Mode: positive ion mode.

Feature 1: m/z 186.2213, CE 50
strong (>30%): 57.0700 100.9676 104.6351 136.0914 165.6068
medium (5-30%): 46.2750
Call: Best ion formula, uncertain: C12H28N+. Some main peaks are unassigned, so the spectrum may be mixed. The spectrum may be mixed. RT = 19.0 min

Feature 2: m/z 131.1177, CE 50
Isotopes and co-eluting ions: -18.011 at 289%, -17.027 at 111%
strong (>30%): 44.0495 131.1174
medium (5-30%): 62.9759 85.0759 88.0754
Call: C6H15N2O+; most likely C6H14N2O as [M+H]+. No structure assigned. RT = 19.0 min.
Fragment ions: 131.1174 C6H15N2O+ (precursor); 88.0754 C4H10NO+; 85.0759 C4H9N2+; 44.0495 C2H6N+

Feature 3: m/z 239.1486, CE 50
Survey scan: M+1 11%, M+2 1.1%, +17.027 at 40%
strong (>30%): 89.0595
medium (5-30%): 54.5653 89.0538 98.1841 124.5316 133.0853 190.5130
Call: C10H23O6+; most likely C10H22O6 as [M+H]+. No structure assigned. RT = 19.0 min.
Structure candidates for C10H22O6 [M+H]+, most likely first: pentaethylene glycol, OCCOCCOCCOCCOCCO, p=0.46; none of these, p=0.54
Fragment ions: 133.0853 C6H13O3+; 89.0595 C4H9O2+

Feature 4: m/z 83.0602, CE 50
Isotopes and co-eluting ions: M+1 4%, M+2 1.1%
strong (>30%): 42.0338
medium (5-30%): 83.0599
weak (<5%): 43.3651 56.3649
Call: The ion is C4H7N2+. This scan alone may not settle the call. RT = 19.0 min.
Fragment ions: 83.0599 C4H7N2+ (precursor); 42.0338 C2H4N+

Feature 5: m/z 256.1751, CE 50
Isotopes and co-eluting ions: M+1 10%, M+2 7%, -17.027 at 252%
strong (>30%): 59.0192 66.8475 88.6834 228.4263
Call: The ion is C10H26NO6+. This ion alone may not settle the call. Some main peaks are unassigned, so the spectrum may be mixed. RT = 19.0 min

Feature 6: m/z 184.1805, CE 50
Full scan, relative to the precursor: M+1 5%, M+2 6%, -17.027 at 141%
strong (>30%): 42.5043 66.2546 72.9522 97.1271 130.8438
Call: The ion is C10H22N3+. This scan alone may not settle the call. Some main peaks are unassigned, so the spectrum may be mixed. RT = 19.0 min

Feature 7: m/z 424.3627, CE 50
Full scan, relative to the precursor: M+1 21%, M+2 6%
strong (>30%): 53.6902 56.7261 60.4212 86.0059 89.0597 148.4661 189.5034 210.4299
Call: Best ion formula, uncertain: C22H50NO6+. This scan alone may not settle the call. Some main peaks are unassigned, so the spectrum may be mixed. RT = 19.0 min

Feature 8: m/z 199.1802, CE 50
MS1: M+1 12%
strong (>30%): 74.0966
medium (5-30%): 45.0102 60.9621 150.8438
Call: Best ion formula, uncertain: C11H23N2O+. RT = 19.0 min.
Fragment ions: 74.0966 C4H12N+

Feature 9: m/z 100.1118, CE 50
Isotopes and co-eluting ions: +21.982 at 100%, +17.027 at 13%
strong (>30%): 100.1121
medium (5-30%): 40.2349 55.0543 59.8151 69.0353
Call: The ion is C6H14N+. This scan alone may not settle the call. RT = 19.0 min

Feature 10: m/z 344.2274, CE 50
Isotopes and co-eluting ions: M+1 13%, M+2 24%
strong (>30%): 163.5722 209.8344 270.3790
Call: Best ion formula, uncertain: C14H34NO8+. This scan alone may not settle the call. Some main peaks are unassigned, so the spectrum may be mixed. RT = 19.0 min

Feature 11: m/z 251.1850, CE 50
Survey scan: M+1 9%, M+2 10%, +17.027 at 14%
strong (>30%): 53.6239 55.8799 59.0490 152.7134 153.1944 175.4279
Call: The ion is C12H27O5+. This scan alone may not settle the call. Some main peaks are unassigned, so the spectrum may be mixed. RT = 19.0 min

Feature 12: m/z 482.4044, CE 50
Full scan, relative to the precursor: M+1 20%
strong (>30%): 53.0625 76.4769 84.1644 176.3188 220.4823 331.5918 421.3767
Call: Best ion formula, uncertain: C25H56NO7+. This scan alone may not settle the call. Some main peaks are unassigned, so the spectrum may be mixed. RT = 19.0 min

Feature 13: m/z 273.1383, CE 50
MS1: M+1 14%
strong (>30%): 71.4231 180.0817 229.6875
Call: The ion is C19H17N2+. This scan alone may not settle the call. Some main peaks are unassigned, so the spectrum may be mixed. RT = 19.0 min

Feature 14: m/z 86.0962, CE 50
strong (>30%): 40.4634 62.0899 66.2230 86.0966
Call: Best ion formula, uncertain: C5H12N+. This scan alone may not settle the call. Some main peaks are unassigned, so the spectrum may be mixed. The spectrum may be mixed. RT = 19.0 min

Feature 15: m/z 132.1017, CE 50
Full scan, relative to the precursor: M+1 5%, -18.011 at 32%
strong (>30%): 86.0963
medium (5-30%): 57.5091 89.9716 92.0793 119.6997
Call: C6H14NO2+; most likely C6H13NO2 as [M+H]+. No structure assigned. Likely class: Carboxylic acids and derivatives. RT = 19.0 min.
Structure candidates for C6H13NO2 [M+H]+, most likely first: Isoleucine, CCC(C)C(N)C(=O)O, p=0.30; Leucine, CC(C)CC(N)C(=O)O, p=0.04; none of these, p=0.66
Fragment ions: 86.0963 C5H12N+

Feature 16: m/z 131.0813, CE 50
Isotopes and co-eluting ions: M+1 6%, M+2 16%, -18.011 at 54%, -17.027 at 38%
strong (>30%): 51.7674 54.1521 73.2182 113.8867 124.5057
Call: The ion is C5H11N2O2+. This scan alone may not settle the call. RT = 19.0 min

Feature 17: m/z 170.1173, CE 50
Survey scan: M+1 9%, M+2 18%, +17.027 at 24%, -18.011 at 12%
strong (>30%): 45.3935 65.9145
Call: The ion is C9H16NO2+. This scan alone may not settle the call. Some main peaks are unassigned, so the spectrum may be mixed. RT = 19.0 min

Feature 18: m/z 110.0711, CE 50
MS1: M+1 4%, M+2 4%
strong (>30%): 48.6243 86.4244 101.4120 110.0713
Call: The ion is C5H8N3+. This scan alone may not settle the call. RT = 19.0 min

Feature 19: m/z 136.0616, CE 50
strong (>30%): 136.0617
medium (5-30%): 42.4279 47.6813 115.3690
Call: The ion is C5H6N5+. This scan alone may not settle the call. RT = 19.0 min

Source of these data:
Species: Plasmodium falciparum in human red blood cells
MS platform: Thermo Orbitrap Exploris 240
Dose: 41 µM
Material: red blood cells
Strain: PfD7-GFP
Health: infected
Time: 12 h
This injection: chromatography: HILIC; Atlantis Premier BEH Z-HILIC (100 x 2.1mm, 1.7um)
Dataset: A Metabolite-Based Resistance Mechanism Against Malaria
